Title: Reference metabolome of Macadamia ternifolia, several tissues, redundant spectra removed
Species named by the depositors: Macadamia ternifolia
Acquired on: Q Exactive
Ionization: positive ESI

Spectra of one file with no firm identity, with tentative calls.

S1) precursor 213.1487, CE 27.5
[56.9657,100] [81.0707,84][C6H9+] [67.0551,68][C5H7+] [93.0706,54][C7H9+] [185.1013,36] [79.0551,35][C6H7+] [69.0707,33][C5H9+] [176.0962,33] [55.0551,32][C4H7+] [149.1323,31][C11H17+ (loss of CH2O2 + H2O)] [95.0863,31][C7H11+] [151.0702,28] [107.0860,27][C8H11+] [121.1014,22][C9H13+ (loss of C3H8O3)] [97.0654,22][C6H9O+] [57.0707,20][C4H9+] [83.0862,19][C6H11+] [71.0863,18][C5H11+] [91.0547,17][C7H7+] [142.0650,17] [201.1148,17] [105.0704,16][C8H9+]
ID: Ion formula C12H21O3+; adduct and structure open.
Structure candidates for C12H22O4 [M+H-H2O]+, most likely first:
  Dodecanedioic acid, O=C(O)CCCCCCCCCCC(=O)O (0.13)
  something else (0.87)

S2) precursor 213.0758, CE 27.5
[153.0547,100][C8H9O3+ (loss of C2H4O2)] [167.0705,57][C9H11O3+ (loss of CH2O2)] [195.1018,47] [195.0655,35][C10H11O4+ (loss of H2O)] [125.0600,34][C7H9O2+ (loss of C3H4O3)] [180.0784,16] [107.0496,14][C7H7O+] [165.0549,12][C9H9O3+ (loss of CH4O2)] [121.0651,9][C8H9O+ (loss of C2H4O4)] [93.0705,8][C7H9+] [135.1170,8] [91.0549,7][C7H7+] [81.0706,7][C6H9+] [107.0859,7][C8H11+] [113.0601,7][C6H9O2+] [79.0551,7][C6H7+] [55.0551,7][C4H7+] [163.0755,7] [121.1015,7] [213.0756,6][C10H13O5+ precursor] [95.0861,6][C7H11+] [149.0598,6][C9H9O2+ (loss of CH2O2 + H2O)]
ID: C10H13O5+; most likely C10H12O5 as [M+H]+. No structure assigned.

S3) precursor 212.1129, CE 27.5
[109.0288,100][C6H5O2+] [81.0342,92][C5H5O+] [85.0290,29][C4H5O2+] [98.9758,24] [195.0865,23][C7H15O6+ (loss of NH3)] [56.9657,23] [159.0651,22][C7H11O4+ (loss of 2 H2O + NH3)] [116.9861,18] [97.0289,18][C5H5O2+] [69.0343,16][C4H5O+] [189.0072,16] [73.0292,16][C3H5O2+] [194.0813,14] [177.0762,13][C7H13O5+ (loss of H2O + NH3)] [166.0861,13] [127.0395,13][C6H7O3+ (loss of CH11NO3)] [119.0188,12] [128.9862,12] [57.0344,11][C3H5O+] [146.9967,11] [113.0601,10][C6H9O2+ (loss of CH9NO4)] [134.9967,10]
ID: [M+NH4]+ of C7H14O6; probably Quebrachitol, COC1C(O)C(O)C(O)C(O)C1O or a near isomer.
Structure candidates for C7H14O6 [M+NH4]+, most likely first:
  Quebrachitol, COC1C(O)C(O)C(O)C(O)C1O (0.39)
  something else (0.61)

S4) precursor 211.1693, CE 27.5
[109.1016,100][C8H13+] [135.1169,68][C10H15+ (loss of C3H8O2)] [95.0861,40][C7H11+] [81.0706,30][C6H9+] [175.1485,28][C13H19+ (loss of 2 H2O)] [67.0551,25][C5H7+] [107.0860,25][C8H11+] [119.0859,23] [133.1014,21][C10H13+ (loss of C3H10O2)] [193.1589,20][C13H21O+ (loss of H2O)] [69.0707,16][C5H9+] [69.0343,16][C4H5O+] [137.0963,16][C9H13O+ (loss of C4H10O)] [123.0807,15][C8H11O+ (loss of C5H12O)] [125.0963,14][C8H13O+ (loss of C5H10O)] [83.0499,14][C5H7O+] [55.0551,13][C4H7+] [121.1014,12][C9H13+ (loss of C4H10O2)] [109.0653,12][C7H9O+] [93.0706,11][C7H9+] [151.1120,11][C10H15O+ (loss of C3H8O)] [151.1487,10][C11H19+ (loss of C2H4O2)]
ID: C13H23O2+; most likely C13H22O2 as [M+H]+. No structure assigned.

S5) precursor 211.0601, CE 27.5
[137.0235,100][C7H5O3+ (loss of C3H6O2)] [211.0601,68][C10H11O5+ precursor] [75.0448,54][C3H7O2+] [183.0654,20][C9H11O4+ (loss of CO)] [123.0443,19][C7H7O2+ (loss of C3H4O3)] [176.0708,14] [193.0977,14] [95.0497,13][C6H7O+] [148.0757,12] [167.0705,10][C9H11O3+ (loss of CO2)] [132.0447,9] [175.0869,7] [121.0649,7][C8H9O+ (loss of C2H2O4)] [107.0494,7][C7H7O+] [120.0812,6] [194.0820,5] [91.0549,5][C7H7+] [130.0653,5] [106.0655,5] [138.0552,4] [147.0917,4] [103.0546,4][C8H7+]
ID: Ion formula probably C10H11O5+.

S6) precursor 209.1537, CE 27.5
[167.0704,100] [133.1014,72][C10H13+ (loss of C3H8O2)] [95.0497,71][C6H7O+] [55.0551,67][C4H7+] [137.0961,65][C9H13O+ (loss of C4H8O)] [139.0755,48][C8H11O2+ (loss of C5H10)] [167.1432,43][C11H19O+ (loss of C2H2O)] [83.0862,41][C6H11+] [83.0499,39][C5H7O+] [100.1126,37] [209.1539,35][C13H21O2+ precursor] [151.1118,34][C10H15O+ (loss of C3H6O)] [107.0860,33][C8H11+] [153.0912,22][C9H13O2+ (loss of C4H8)] [182.1539,21] [81.0707,20][C6H9+] [109.1017,20][C8H13+] [121.1015,19][C9H13+ (loss of C4H8O2)] [191.1430,19][C13H19O+ (loss of H2O)] [149.0599,17] [109.0651,17][C7H9O+] [121.0652,16][C8H9O+ (loss of C5H12O)]
ID: Ion formula C13H21O2+; adduct and structure open.

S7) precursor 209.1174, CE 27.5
[191.1431,100] [93.0705,92][C7H9+] [121.1015,84][C9H13+ (loss of C3H4O3)] [81.0342,80][C5H5O+] [107.0860,78][C8H11+] [81.0706,76][C6H9+] [67.0551,74][C5H7+] [121.0651,71][C8H9O+ (loss of C4H8O2)] [91.0548,70][C7H7+] [95.0497,69][C6H7O+] [79.0549,66][C6H7+] [83.0498,57][C5H7O+] [149.0599,54][C9H9O2+ (loss of C3H8O)] [69.0707,52][C5H9+] [95.0861,49][C7H11+] [109.0652,49][C7H9O+] [107.0496,47][C7H7O+] [55.0551,45][C4H7+] [147.1169,45][C11H15+ (loss of CH2O3)] [135.1170,41][C10H15+ (loss of C2H2O3)] [149.0962,40][C10H13O+ (loss of C2H4O2)] [177.0550,40]
ID: Ion formula C12H17O3+; adduct and structure open.

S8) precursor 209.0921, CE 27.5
[121.1015,100][C9H13+ (loss of CN2O3)] [95.0497,74][C6H7O+] [55.0551,61][C4H7+] [167.1432,57] [83.0498,56][C5H7O+] [107.0859,48][C8H11+] [151.1119,46] [123.0444,43][C7H7O2+ (loss of C3H6N2O)] [83.0862,39][C6H11+] [93.0704,39][C7H9+] [209.0946,38][C10H13N2O3+ precursor] [146.0601,25][C9H8NO+ (loss of CH5NO2)] [109.1015,23][C8H13+ (loss of C2N2O3)] [163.0870,22][C9H11N2O+ (loss of CH2O2)] [163.1481,21] [91.0549,21][C7H7+] [145.0761,21][C9H9N2+ (loss of CH2O2 + H2O)] [191.0819,20][C10H11N2O2+ (loss of H2O)] [164.0708,19][C9H10NO2+ (loss of CH3NO)] [153.0910,19][C9H13O2+ (loss of CN2O)] [191.1435,19] [136.0759,19][C8H10NO+ (loss of C2H3NO2)]
ID: C10H13N2O3+; most likely C10H12N2O3 as [M+H]+. No structure assigned.
Structure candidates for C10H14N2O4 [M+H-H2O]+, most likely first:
  Carbidopa, CC(Cc1ccc(O)c(O)c1)(NN)C(=O)O (0.15)
  something else (0.85)

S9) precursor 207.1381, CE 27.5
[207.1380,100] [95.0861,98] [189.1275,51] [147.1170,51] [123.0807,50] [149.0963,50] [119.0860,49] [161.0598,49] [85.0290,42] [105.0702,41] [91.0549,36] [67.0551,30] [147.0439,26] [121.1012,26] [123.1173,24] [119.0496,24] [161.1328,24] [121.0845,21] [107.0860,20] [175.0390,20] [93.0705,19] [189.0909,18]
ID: Tentative formulas, best first: C13H19O2+ (score 0.95, explains 78%). If C13H19O2+: peaks explained: 189.1275 C13H17O+, 161.1328 C12H17+, 149.0963 C10H13O+, 147.1170 C11H15+, 123.1173 C9H15+, 123.0807 C8H11O+, 121.1012 C9H13+, 119.0860 C9H11+, 119.0496 C8H7O+, 107.0860 C8H11+, 105.0702 C8H9+, 95.0861 C7H11+, 93.0705 C7H9+, 91.0549 C7H7+, 85.0290 C4H5O2+, 67.0551 C5H7+. Precursor loses H2O to 189.1275, CH2O2 to 161.1328, C2H4O2 to 147.1170.

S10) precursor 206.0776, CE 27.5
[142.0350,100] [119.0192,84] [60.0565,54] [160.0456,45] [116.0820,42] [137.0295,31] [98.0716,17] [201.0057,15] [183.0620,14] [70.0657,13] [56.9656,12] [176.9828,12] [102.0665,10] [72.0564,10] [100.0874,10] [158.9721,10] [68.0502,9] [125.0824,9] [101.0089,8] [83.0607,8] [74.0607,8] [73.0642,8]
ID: Small ions: 116.0820 C4H10N3O+, 102.0665 C3H8N3O+, 100.0874 C4H10N3+, 98.0716 C4H8N3+, 74.0607 C3H8NO+, 70.0657 C4H8N+.

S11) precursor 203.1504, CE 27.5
[203.1504,100][C8H19N4O2+ precursor] [70.0659,92][C4H8N+] [72.0816,47][C4H10N+] [116.0709,39][C5H10NO2+ (loss of C3H9N3)] [88.0875,37][C3H10N3+] [158.1289,26][C7H16N3O+ (loss of CH3NO)] [71.0612,24][C3H7N2+] [119.0193,13] [140.1434,8] [161.0296,8] [186.1490,8] [191.0404,7] [133.0347,6] [158.0927,6][C6H12N3O2+ (loss of C2H7N)] [57.0344,6][C3H5O+] [115.0869,5][C5H11N2O+ (loss of C3H8N2O)] [56.9656,4] [59.0500,4][C3H7O+] [171.0292,4] [85.0290,4][C4H5O2+] [101.0089,4]
ID: [M+H]+ of C8H18N4O2; a weak lead is Symmetric dimethylarginine, CN=C(NC)NCCCC(N)C(=O)O or something close to it. Class: Carboxylic acids and derivatives.
Structure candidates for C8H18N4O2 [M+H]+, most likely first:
  Symmetric dimethylarginine, CN=C(NC)NCCCC(N)C(=O)O (0.50)
  N,N-dimethylarginine, [H]N=C(NCCCC(N)C(=O)O)N(C)C (0.12)
  something else (0.38)

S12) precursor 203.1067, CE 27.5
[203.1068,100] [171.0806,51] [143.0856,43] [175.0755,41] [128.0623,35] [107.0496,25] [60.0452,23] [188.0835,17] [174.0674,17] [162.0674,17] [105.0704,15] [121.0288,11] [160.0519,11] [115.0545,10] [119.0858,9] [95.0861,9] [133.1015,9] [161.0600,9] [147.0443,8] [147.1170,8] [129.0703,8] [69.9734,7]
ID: Precursor loses C2H4 to 175.0755, CH4O to 171.0806, C3H6 to 161.0600, C2H4O2 to 143.0856. Small ions: 147.1170 C11H15+, 143.0856 C11H11+, 133.1015 C10H13+, 129.0703 C10H9+, 119.0858 C9H11+, 115.0545 C9H7+, 107.0496 C7H7O+, 105.0704 C8H9+, 95.0861 C7H11+.

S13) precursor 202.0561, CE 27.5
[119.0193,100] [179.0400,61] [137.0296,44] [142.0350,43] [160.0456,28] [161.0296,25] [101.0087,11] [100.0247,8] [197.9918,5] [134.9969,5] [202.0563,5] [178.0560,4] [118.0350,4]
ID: Precursor loses C2H2O to 160.0456, C2H4O2 to 142.0350.

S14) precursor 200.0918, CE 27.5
[200.0916,100][C9H14NO4+ precursor] [116.9862,97] [140.0706,94][C7H10NO2+ (loss of C2H4O2)] [98.9758,84] [134.9966,82] [136.0758,71][C8H10NO+ (loss of CH2O2 + H2O)] [182.0812,66][C9H12NO3+ (loss of H2O)] [154.0863,62][C8H12NO2+ (loss of CH2O2)] [122.0602,61][C7H8NO+ (loss of C2H6O3)] [108.0812,23][C7H10N+ (loss of C2H4O4)] [94.0656,22][C6H8N+] [56.9656,18] [153.0073,17] [110.0605,17][C6H8NO+ (loss of C3H6O3)] [164.0708,13][C9H10NO2+ (loss of 2 H2O)] [158.0126,10] [177.0060,9] [69.0343,7][C4H5O+] [91.0548,7][C7H7+] [69.0706,7][C5H9+] [95.0496,6][C6H7O+] [112.0760,6][C6H10NO+ (loss of C3H4O3)]
ID: Ion formula probably C9H14NO4+.

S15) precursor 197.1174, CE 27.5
[150.9690,100] [125.0600,92][C7H9O2+ (loss of C4H8O)] [173.9850,88] [137.0599,75][C8H9O2+ (loss of C3H8O)] [179.1068,33][C11H15O2+ (loss of H2O)] [155.9743,32] [132.9584,32] [127.0393,30][C6H7O3+ (loss of C5H10)] [197.1179,30][C11H17O3+ precursor] [107.0860,27][C8H11+ (loss of C3H6O3)] [111.9849,27] [70.9587,26] [129.9952,24] [133.1014,22][C10H13+ (loss of CH2O2 + H2O)] [55.0551,21][C4H7+] [81.0706,18][C6H9+] [161.0962,17][C11H13O+ (loss of 2 H2O)] [72.9380,15] [105.0705,12][C8H9+ (loss of C3H8O3)] [109.0652,12][C7H9O+ (loss of C4H8O2)] [135.1169,11][C10H15+ (loss of CH2O3)] [99.0446,11][C5H7O2+ (loss of C6H10O)]
ID: Ion formula C11H17O3+; adduct and structure open.
